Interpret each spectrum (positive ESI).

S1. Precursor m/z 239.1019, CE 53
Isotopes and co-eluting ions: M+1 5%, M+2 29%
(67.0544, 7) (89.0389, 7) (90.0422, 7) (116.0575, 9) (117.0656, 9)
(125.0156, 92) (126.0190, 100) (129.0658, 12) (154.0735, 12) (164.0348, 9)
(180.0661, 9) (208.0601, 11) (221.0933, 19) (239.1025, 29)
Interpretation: Composition C13H17ClNO+; not identified further. The selected precursor is its M+1 isotope peak. RT = 868 s

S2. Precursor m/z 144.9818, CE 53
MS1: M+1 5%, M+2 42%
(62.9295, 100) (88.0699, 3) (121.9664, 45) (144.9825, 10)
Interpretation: Likely inorganic or metal-containing ion. This scan alone may not settle the call. (p = 0.78). RT = 868 s

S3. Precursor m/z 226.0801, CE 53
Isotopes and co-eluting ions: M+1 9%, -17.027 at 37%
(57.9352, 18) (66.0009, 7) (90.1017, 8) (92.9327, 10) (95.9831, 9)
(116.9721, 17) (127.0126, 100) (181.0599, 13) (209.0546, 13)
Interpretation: Composition C12H15ClNO+; not identified further. The selected precursor is its M+2 isotope peak. RT = 868 s

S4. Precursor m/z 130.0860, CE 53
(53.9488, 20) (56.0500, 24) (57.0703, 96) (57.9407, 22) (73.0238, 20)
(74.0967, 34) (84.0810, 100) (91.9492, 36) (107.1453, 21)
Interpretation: C6H12NO2+; most likely C6H11NO2 as [M+H]+. No structure assigned. (p = 0.90) The spectrum may be mixed. RT = 869 s.
Chance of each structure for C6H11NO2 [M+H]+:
- Pipecolic acid, O=C(O)C1CCCCN1, p=21%
- 2-imino-4-methylpentanoic acid, CC(C)CC(=N)C(=O)O, p=3%
- something else, p=76%
Peak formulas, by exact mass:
- 84.0810 C5H10N+ (loss of CH2O2)
- 74.0967 C4H12N+ (loss of C2O2)
- 57.0703 C4H9+ (loss of C2H3NO2)
- 56.0500 C3H6N+ (loss of C3H6O2)

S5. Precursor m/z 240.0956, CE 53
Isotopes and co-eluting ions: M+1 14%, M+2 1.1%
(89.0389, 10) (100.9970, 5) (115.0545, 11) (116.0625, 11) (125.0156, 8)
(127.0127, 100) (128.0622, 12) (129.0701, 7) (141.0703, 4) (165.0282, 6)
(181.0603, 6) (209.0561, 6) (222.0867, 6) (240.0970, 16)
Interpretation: Composition C13H17ClNO+; not identified further. The selected precursor is its M+2 isotope peak. RT = 871 s

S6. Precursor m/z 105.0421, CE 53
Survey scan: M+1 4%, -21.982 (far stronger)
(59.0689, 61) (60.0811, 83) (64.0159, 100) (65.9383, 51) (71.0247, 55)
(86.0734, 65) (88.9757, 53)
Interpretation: Composition C4H6N2Na+; not identified further. This ion alone may not settle the call. RT = 871 s

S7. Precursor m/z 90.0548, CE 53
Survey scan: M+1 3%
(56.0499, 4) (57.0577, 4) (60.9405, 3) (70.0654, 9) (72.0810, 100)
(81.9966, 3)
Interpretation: Composition C3H8NO2+; not identified further. Much of the strong signal is not assigned to this ion. RT = 871 s

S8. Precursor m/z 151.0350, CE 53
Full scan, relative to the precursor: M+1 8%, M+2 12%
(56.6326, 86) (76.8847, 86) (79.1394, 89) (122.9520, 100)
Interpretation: Probably not a sample metabolite as such: magnesium adduct ion, MgC5H7N2O2+. This scan alone may not settle the call. (p = 0.79). RT = 872 s

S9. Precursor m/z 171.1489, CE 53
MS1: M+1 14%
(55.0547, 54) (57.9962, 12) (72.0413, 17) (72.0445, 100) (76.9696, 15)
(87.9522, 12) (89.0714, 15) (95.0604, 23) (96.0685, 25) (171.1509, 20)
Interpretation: Tentative composition C9H19N2O+. (p = 0.88). RT = 872 s.
Chance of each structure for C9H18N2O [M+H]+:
- 3-Cyclohexyl-1,1-dimethylurea, CN(C)C(=O)NC1CCCCC1, p=9%
- 2-amino-N-cyclohexylpropanamide, CC(N)C(=O)NC1CCCCC1, p=4%
- something else, p=87%
Peak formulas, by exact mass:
- 171.1509 C9H19N2O+ (precursor)
- 89.0714 C3H9N2O+ (loss of C6H10)
- 72.0445 C3H6NO+ (loss of C6H13N)
- 55.0547 C4H7+ (loss of C5H12N2O)

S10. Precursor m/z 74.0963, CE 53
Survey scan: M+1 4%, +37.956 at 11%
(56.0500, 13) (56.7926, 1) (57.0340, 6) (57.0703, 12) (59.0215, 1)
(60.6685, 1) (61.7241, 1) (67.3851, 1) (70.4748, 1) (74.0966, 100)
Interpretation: Composition C4H12N+; not identified further. RT = 875 s

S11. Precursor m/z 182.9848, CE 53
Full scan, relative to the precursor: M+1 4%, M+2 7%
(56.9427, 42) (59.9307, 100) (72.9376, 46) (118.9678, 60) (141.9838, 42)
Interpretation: Likely inorganic or metal-containing ion. (p = 0.80). RT = 875 s

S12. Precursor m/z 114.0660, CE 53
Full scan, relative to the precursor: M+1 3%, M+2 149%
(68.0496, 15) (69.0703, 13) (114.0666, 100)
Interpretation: Composition C4H8N3O+; not identified further. This scan alone may not settle the call. RT = 875 s

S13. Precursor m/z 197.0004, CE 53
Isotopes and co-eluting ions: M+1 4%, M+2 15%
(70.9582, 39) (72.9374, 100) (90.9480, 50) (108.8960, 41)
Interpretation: Likely inorganic or metal-containing ion. (p = 0.65). RT = 875 s

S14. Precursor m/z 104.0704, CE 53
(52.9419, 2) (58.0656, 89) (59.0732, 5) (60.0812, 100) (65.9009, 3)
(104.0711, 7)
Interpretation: C4H10NO2+; most likely C4H9NO2 as [M+H]+. No structure assigned. (p = 0.74) The spectrum may be mixed. RT = 875 s.
Peak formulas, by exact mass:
- 104.0711 C4H10NO2+ (precursor)
- 60.0812 C3H10N+ (loss of CO2)
- 58.0656 C3H8N+ (loss of CH2O2)

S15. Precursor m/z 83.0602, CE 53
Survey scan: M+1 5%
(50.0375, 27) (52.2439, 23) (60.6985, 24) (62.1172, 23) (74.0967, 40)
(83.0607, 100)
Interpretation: Composition C4H7N2+; not identified further. This scan alone may not settle the call. Much of the strong signal is not assigned to this ion. RT = 878 s

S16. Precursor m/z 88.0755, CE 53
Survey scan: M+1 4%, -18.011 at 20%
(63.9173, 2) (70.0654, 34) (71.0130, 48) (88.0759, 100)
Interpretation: C4H10NO+; most likely C4H9NO as [M+H]+. No structure assigned. RT = 878 s

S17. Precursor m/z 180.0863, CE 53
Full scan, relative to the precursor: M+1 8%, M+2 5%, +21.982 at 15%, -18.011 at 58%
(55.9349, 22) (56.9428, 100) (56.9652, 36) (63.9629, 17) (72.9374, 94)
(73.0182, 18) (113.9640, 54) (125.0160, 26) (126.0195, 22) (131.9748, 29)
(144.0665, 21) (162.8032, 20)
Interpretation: Likely inorganic or metal-containing ion. (p = 0.80). RT = 878 s

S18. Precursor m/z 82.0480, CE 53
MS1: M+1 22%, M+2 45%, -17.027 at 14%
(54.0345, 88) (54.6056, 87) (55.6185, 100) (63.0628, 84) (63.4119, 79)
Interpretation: Composition C4H5N2+; not identified further. The selected precursor is its M+1 isotope peak. RT = 879 s

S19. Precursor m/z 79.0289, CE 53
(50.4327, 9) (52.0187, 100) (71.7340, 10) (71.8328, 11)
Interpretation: C4H3N2+; most likely C4H2N2 as [M+H]+. No structure assigned. This scan alone may not settle the call. (p = 0.88). RT = 879 s.
Chance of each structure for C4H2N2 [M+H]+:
- fumaronitrile, N#CC=CC#N, p=38%
- 2-methylidenepropanedinitrile, C=C(C#N)C#N, p=5%
- something else, p=57%
Peak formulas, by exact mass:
- 52.0187 C3H2N+ (loss of HCN)

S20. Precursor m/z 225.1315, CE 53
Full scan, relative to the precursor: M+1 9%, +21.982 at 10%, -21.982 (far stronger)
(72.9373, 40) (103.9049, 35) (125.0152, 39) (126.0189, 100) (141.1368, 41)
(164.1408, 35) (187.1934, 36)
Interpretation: Composition C8H18N4NaO2+; not identified further. This ion alone may not settle the call. Much of the strong signal is not assigned to this ion. RT = 881 s

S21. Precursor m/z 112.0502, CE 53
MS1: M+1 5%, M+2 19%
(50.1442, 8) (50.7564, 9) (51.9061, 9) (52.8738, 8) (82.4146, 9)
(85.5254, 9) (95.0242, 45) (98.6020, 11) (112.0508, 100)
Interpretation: Composition C4H6N3O+; not identified further. This scan alone may not settle the call. RT = 882 s

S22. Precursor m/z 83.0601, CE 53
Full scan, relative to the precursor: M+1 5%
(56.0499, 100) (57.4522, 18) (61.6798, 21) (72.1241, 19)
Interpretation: C4H7N2+; most likely C4H6N2 as [M+H]+. No structure assigned. This scan alone may not settle the call. (p = 0.90). RT = 885 s.
Chance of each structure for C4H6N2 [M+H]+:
- Fomepizole, Cc1cn[nH]c1, p=34%
- 4-methylimidazole, Cc1cnc[nH]1, p=6%
- something else, p=60%
Peak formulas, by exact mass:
- 56.0499 C3H6N+ (loss of HCN)

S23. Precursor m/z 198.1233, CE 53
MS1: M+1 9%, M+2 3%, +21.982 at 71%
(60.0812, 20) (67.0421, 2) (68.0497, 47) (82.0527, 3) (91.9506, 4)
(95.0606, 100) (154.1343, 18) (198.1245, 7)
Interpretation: Tentatively Hercynine, C[N+](C)(C)C(Cc1cnc[nH]1)C(=O)[O-] (C9H15N3O2, [M+H]+). Likely class: Carboxylic acids and derivatives. (p = 0.70). RT = 885 s.
Chance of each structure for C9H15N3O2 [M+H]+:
- Hercynine, C[N+](C)(C)C(Cc1cnc[nH]1)C(=O)[O-], p=70%
- something else, p=30%
Peak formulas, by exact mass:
- 198.1245 C9H16N3O2+ (precursor)
- 154.1343 C8H16N3+ (loss of CO2)
- 95.0606 C5H7N2+ (loss of C4H9NO2)
- 68.0497 C4H6N+ (loss of C5H10N2O2)
- 60.0812 C3H10N+ (loss of C6H6N2O2)

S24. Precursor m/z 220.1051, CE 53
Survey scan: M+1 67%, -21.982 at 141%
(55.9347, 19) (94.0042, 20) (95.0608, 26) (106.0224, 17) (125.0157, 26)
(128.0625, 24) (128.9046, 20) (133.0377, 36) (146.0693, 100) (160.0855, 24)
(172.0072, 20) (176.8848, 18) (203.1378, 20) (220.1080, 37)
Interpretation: Precursor loses C2H4O2 to 160.0855. Formula: undetermined. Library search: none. RT = 885 s

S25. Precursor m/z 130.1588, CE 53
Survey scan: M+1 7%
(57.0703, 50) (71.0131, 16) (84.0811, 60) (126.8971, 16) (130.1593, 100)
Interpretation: Composition C8H20N+; not identified further. RT = 885 s

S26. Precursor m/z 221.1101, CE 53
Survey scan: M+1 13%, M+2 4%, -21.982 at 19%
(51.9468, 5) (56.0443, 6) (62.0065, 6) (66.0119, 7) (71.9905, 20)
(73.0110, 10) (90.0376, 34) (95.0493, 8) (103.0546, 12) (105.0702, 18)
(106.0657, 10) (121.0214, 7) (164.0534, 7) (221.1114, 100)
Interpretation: Tentatively Xylazine, Cc1cccc(C)c1NC1=NCCCS1 (C12H16N2S, [M+H]+). Likely class: Benzene and substituted derivatives. (p = 0.50). RT = 885 s.
Chance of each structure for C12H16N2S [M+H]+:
- Xylazine, Cc1cccc(C)c1NC1=NCCCS1, p=50%
- something else, p=50%
Peak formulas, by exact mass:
- 221.1114 C12H17N2S+ (precursor)
- 164.0534 C9H10NS+ (loss of C3H7N)
- 106.0657 C7H8N+ (loss of C5H9NS)
- 105.0702 C8H9+ (loss of C4H8N2S)
- 103.0546 C8H7+ (loss of C4H10N2S)
- 90.0376 C3H8NS+ (loss of C9H9N)
- 73.0110 C3H5S+ (loss of C9H12N2)
- 71.9905 C2H2NS+ (loss of C10H15N)
- 62.0065 CH4NS+ (loss of C11H13N)

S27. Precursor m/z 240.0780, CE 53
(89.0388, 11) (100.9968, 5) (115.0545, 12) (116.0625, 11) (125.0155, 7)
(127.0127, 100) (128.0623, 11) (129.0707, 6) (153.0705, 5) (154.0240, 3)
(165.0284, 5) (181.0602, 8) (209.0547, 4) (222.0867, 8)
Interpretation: Tentative composition C12H15ClNO2+. The call may need more than this one scan. Much of the strong signal is not assigned to this ion. The spectrum may be mixed. RT = 885 s

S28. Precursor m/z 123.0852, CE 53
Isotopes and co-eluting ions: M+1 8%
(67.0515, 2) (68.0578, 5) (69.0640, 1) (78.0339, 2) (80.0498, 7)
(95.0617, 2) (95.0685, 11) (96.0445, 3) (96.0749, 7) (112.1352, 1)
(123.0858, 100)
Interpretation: Precursor loses HCN to 96.0749. Formula: undetermined. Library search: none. RT = 888 s

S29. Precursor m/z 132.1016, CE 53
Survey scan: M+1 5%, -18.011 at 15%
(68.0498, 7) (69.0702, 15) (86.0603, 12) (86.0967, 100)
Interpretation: C6H14NO2+; most likely C6H13NO2 as [M+H]+. No structure assigned. Likely class: Carboxylic acids and derivatives. (p = 0.86). RT = 888 s.
Chance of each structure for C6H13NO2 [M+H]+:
- Leucine, CC(C)CC(N)C(=O)O, p=27%
- something else, p=73%
Peak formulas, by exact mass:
- 86.0967 C5H12N+ (loss of CH2O2)
- 86.0603 C4H8NO+ (loss of C2H6O)
- 69.0702 C5H9+ (loss of CH5NO2)
- 68.0498 C4H6N+ (loss of C2H8O2)

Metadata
Organism or sample type: Rattus norvegicus
Mass spectrometer: Thermo Q Exactive Orbitrap
Preparation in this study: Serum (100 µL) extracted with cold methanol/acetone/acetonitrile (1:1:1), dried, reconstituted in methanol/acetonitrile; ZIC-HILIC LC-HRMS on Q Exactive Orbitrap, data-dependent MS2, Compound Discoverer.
Sample metadata: health: control (group housed); treatment: vehicle (saline); material: serum; time: 3 weeks treatment; group: Control
Project: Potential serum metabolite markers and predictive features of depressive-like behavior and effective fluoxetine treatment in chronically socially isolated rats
